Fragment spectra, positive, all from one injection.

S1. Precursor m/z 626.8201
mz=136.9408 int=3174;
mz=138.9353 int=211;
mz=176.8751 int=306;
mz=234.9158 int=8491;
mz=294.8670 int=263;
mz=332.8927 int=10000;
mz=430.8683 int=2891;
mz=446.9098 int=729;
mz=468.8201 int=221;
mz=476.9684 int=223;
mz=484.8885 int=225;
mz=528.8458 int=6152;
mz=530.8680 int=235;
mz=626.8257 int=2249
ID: Likely inorganic or metal-containing ion. tR 27 s.

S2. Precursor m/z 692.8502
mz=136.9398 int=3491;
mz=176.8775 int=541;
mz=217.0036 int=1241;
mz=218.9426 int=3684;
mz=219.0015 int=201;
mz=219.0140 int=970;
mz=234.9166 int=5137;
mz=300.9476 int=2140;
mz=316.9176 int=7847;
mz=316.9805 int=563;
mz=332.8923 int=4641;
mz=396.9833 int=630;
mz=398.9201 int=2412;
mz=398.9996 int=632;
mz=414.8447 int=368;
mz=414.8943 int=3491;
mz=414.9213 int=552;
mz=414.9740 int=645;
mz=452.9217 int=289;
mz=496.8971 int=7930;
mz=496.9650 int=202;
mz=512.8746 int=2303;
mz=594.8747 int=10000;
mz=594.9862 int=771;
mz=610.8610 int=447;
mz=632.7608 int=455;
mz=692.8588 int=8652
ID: Likely inorganic or metal-containing ion. tR 27 s.

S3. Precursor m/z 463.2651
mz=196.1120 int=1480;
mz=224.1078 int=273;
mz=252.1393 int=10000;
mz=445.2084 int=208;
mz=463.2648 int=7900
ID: Tentative composition C21H44KO8+. Another ion of the same compound would help confirm this. tR 32 s.

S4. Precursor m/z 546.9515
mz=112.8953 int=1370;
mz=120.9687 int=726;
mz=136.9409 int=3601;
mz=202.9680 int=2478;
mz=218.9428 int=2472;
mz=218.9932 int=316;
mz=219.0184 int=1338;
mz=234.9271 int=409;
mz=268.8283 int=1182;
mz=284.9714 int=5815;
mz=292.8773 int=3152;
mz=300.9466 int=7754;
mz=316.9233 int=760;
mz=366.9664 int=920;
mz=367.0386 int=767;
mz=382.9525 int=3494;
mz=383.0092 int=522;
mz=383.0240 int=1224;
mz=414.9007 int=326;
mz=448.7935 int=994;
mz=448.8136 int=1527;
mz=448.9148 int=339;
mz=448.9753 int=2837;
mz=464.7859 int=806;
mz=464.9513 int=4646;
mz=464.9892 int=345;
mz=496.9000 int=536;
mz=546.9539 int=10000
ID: Likely inorganic or metal-containing ion. tR 26 s.

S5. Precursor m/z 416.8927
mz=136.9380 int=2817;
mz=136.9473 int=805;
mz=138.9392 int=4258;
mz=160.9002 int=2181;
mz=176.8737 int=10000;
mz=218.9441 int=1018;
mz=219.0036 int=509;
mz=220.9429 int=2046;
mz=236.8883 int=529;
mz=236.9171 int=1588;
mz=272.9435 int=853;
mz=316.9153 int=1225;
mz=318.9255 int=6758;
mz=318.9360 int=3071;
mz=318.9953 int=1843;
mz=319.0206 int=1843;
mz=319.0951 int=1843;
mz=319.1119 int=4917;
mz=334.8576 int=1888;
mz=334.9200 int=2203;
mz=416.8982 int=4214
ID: Likely inorganic or metal-containing ion. tR 30 s.

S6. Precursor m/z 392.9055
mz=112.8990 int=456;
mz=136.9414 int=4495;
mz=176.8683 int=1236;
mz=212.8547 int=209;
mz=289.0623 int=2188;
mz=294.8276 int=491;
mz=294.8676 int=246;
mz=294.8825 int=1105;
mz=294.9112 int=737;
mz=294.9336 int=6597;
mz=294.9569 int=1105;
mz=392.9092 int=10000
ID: Likely inorganic or metal-containing ion. tR 30 s.

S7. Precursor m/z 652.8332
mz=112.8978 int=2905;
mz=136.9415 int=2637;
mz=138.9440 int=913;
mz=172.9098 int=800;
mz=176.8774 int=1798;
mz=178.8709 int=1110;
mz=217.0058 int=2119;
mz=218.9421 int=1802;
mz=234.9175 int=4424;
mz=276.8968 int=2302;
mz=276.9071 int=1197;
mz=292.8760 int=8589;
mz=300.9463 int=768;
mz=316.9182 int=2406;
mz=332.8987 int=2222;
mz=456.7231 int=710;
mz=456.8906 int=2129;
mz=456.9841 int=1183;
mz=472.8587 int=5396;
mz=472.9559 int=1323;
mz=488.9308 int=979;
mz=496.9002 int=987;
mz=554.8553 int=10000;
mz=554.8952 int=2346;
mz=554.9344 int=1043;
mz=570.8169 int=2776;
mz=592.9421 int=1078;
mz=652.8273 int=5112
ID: Likely inorganic or metal-containing ion. tR 27 s.

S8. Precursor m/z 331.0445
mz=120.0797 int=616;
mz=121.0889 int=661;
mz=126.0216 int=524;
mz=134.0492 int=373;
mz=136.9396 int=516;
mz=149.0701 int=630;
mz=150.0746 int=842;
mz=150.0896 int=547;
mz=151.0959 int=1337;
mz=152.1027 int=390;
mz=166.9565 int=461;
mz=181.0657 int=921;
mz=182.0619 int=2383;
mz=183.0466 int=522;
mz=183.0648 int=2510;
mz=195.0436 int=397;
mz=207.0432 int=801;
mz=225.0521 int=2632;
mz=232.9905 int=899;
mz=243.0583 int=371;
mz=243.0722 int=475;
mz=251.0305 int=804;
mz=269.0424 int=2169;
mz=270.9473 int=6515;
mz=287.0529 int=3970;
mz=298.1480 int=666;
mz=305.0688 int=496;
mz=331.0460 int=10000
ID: Tentative composition C16H11O8+. A better scan would help confirm this. tR 29 s.

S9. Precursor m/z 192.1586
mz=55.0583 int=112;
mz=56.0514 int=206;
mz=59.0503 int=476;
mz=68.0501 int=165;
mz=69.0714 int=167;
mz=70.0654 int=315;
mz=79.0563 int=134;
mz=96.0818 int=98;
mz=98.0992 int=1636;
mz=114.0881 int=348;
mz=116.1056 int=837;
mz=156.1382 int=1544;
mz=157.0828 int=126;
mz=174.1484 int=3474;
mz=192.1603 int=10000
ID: Tentative composition C9H22NO3+. The call may need more than this one scan. tR 28 s.
Peaks: 68.0501 = C4H6N+; 70.0654 = C4H8N+; 156.1382 = C9H18NO+; 174.1484 = C9H20NO2+; 192.1603 = C9H22NO3+ precursor
Ranked candidates for C9H21NO3 [M+H]+: 0.55 Triisopropanolamine, CC(O)CN(CC(C)O)CC(C)O; 0.45 none of these

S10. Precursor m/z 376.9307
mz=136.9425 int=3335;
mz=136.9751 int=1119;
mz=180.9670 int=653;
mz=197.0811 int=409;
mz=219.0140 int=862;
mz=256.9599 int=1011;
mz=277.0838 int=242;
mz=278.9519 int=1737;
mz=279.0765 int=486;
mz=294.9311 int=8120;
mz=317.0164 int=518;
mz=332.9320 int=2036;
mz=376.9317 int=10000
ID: Likely inorganic or metal-containing ion. tR 29 s.

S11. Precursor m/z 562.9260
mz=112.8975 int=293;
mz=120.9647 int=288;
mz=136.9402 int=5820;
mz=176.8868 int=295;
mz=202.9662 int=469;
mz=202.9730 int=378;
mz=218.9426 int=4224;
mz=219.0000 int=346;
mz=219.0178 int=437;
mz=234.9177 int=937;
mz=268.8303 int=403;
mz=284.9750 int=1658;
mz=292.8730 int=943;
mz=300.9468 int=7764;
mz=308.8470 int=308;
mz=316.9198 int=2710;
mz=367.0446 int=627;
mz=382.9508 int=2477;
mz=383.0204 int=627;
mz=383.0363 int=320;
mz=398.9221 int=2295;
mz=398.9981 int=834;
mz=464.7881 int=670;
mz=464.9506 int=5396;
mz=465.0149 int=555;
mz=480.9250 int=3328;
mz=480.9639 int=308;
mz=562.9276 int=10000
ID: Likely inorganic or metal-containing ion. tR 27 s.

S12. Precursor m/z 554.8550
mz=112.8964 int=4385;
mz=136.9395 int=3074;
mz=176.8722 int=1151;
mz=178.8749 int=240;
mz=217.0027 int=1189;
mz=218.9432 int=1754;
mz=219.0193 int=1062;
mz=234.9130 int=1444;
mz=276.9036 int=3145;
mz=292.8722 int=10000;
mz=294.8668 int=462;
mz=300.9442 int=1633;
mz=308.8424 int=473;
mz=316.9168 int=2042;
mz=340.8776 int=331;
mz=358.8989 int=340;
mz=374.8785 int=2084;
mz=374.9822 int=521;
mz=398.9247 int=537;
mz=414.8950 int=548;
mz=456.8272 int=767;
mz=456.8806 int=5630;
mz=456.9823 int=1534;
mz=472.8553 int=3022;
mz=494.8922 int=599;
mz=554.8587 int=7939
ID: Likely inorganic or metal-containing ion. tR 26 s.

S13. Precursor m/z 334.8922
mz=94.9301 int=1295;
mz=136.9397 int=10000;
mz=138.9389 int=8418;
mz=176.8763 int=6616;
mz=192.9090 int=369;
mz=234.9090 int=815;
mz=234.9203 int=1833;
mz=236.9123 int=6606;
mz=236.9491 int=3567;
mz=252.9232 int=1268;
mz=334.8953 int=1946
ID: Likely inorganic or metal-containing ion. tR 29 s.

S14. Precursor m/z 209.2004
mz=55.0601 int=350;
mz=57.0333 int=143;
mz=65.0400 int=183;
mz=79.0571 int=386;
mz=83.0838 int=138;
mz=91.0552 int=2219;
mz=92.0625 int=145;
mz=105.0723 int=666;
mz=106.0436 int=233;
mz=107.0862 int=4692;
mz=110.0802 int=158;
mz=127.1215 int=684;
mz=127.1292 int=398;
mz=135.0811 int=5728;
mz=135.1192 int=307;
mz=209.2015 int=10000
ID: Tentative composition C13H25N2+. tR 30 s.

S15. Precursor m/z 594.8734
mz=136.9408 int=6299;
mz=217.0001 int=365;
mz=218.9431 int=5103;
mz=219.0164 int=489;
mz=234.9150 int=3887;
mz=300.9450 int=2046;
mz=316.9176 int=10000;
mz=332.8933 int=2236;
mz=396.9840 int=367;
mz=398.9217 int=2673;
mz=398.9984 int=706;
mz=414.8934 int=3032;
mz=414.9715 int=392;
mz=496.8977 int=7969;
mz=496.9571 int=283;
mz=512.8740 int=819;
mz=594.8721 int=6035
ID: Likely inorganic or metal-containing ion. tR 27 s.

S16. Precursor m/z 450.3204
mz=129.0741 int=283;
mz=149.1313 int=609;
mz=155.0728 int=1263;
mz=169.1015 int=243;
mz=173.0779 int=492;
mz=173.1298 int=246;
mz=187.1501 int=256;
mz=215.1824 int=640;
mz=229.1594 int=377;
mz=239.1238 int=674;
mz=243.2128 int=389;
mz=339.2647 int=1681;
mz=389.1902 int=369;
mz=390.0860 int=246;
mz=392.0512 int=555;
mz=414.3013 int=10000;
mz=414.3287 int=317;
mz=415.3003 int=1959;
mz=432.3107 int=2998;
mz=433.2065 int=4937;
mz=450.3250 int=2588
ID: Likely glycodeoxycholic acid, CC(CCC(=O)NCC(=O)O)C1CCC2C3CCC4CC(O)CCC4(C)C3CC(O)C12C or a close isomer (C26H43NO5, [M+H]+). Class: Steroids and steroid derivatives. A better scan would help confirm this. tR 32 s.
Peaks: 155.0728 = C11H9N+•; 414.3013 = C26H40NO3+; 432.3107 = C26H42NO4+; 450.3250 = C26H44NO5+ precursor
Ranked candidates for C26H43NO5 [M+H]+: 0.35 glycodeoxycholic acid, CC(CCC(=O)NCC(=O)O)C1CCC2C3CCC4CC(O)CCC4(C)C3CC(O)C12C; 0.03 CC(CCC(=O)O)C1CCC2C3CCC4CC(OC(=O)CN)CCC4(C)C3CC(O)C12C; 0.62 none of these

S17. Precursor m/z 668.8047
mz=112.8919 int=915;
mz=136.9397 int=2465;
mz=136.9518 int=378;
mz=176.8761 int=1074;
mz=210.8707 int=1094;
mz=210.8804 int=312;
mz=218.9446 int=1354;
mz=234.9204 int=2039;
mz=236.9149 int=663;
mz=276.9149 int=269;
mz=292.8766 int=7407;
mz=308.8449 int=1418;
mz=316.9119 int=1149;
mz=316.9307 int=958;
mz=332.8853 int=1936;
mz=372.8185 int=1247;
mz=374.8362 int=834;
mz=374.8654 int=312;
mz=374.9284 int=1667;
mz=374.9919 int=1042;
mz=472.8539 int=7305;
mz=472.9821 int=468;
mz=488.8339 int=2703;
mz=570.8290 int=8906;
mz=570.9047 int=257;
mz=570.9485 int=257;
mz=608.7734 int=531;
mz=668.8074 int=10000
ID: Likely inorganic or metal-containing ion. tR 27 s.

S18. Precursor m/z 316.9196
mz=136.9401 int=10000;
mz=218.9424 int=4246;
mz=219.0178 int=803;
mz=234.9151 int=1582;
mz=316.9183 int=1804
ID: Reads as salt cluster ion (C4H9O8PNaK2+). tR 29 s.

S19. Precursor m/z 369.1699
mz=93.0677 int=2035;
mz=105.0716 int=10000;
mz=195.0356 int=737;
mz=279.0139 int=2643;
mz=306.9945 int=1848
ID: Tentative composition C22H25O5+. Another ion of the same compound would help confirm this. tR 33 s.

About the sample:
Organism: Homo sapiens
Sample metadata: material: fasted plasma; method: positive mode QTOF; clinical group: bipolar disorder (type I)
Dataset: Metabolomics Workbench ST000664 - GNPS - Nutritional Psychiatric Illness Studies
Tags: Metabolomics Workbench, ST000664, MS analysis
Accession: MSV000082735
